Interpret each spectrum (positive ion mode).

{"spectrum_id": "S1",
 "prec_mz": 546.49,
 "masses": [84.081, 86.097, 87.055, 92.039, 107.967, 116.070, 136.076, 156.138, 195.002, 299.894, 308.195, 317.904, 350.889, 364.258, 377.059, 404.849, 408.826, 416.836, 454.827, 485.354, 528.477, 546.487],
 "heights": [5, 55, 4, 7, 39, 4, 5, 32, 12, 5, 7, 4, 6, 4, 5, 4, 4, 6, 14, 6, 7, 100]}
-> Small ions: 116.070 C5H10NO2+, 87.055 C3H7N2O+, 86.097 C5H12N+, 84.081 C5H10N+. Often a marker: 86.097 (leucine or isoleucine immonium); isomers are possible. No formula scored well. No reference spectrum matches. Eluted at 13.2 min.

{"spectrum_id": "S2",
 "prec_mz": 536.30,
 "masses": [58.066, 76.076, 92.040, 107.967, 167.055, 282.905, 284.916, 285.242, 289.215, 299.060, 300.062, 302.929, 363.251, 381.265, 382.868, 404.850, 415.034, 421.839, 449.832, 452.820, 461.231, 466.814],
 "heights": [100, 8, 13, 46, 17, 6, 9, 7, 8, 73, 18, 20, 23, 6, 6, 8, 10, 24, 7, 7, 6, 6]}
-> Small ions: 76.076 C3H10NO+, 58.066 C3H8N+. No formula scored well. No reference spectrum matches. Eluted at 13.2 min.

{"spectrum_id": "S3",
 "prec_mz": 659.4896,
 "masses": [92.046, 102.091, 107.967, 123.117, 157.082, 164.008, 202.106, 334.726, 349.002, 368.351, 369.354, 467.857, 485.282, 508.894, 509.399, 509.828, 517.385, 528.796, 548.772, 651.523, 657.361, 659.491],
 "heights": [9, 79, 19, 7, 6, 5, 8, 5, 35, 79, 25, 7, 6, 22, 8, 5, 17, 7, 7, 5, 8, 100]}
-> Small ions: 123.117 C9H15+, 102.091 C5H12NO+. No formula scored well. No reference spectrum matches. Eluted at 13.2 min.

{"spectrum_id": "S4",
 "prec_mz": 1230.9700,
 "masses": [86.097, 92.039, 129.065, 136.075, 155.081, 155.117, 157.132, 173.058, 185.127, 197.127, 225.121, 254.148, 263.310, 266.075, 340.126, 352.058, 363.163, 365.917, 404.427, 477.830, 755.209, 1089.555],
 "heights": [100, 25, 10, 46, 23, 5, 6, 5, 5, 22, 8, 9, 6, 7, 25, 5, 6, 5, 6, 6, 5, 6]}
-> Small ions: 129.065 C5H9N2O2+, 86.097 C5H12N+. Often a marker: 86.097 (leucine or isoleucine immonium); isomers are possible. No formula scored well. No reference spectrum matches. Eluted at 13.3 min.

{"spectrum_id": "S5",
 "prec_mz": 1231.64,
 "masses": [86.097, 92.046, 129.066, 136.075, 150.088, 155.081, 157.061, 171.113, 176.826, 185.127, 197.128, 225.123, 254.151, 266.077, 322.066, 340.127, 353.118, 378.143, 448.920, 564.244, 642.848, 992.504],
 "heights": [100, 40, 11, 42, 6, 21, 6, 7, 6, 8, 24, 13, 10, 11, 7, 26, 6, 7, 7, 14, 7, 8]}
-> Small ions: 157.061 C6H9N2O3+, 129.066 C5H9N2O2+, 86.097 C5H12N+. Often a marker: 86.097 (leucine or isoleucine immonium); isomers are possible. No formula scored well. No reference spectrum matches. Eluted at 13.3 min.

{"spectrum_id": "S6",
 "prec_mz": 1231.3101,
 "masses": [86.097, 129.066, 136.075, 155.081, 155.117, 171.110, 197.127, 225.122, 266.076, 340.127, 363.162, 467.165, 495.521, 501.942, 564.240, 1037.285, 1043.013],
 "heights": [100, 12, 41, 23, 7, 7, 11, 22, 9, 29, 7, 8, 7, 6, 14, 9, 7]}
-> Small ions: 129.066 C5H9N2O2+, 86.097 C5H12N+. Often a marker: 86.097 (leucine or isoleucine immonium); isomers are possible. No formula scored well. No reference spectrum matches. Eluted at 13.3 min.

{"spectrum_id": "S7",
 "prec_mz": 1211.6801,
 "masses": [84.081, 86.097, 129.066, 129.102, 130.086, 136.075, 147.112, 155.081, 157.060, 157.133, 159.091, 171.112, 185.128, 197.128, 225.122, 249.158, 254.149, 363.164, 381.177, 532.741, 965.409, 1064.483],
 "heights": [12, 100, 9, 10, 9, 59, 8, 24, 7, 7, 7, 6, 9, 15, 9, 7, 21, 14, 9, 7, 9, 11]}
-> Small ions: 129.066 C5H9N2O2+, 86.097 C5H12N+, 84.081 C5H10N+. Often a marker: 86.097 (leucine or isoleucine immonium); isomers are possible. No formula scored well. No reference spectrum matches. Eluted at 13.3 min.

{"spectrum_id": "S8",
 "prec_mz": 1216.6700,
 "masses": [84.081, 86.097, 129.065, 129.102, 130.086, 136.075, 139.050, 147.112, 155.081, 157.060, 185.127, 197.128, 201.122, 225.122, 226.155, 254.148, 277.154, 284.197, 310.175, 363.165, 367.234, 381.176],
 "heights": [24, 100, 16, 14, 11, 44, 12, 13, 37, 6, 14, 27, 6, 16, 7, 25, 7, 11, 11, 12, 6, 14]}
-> Small ions: 86.097 C5H12N+, 84.081 C5H10N+. Often a marker: 86.097 (leucine or isoleucine immonium), 84.081 (lysine or pipecolate immonium); isomers are possible. No formula scored well. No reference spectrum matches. Eluted at 13.4 min.

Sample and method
Source: Nostoc punctiforme
Instrument: Q Exactive
Preparation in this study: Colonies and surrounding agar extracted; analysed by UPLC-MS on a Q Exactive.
Extract: colony and surrounding agar
Strain: ATCC 29133 (PCC 73102)
Genotype: wild type
Project: Nostoc punctiforme ATCC 29133
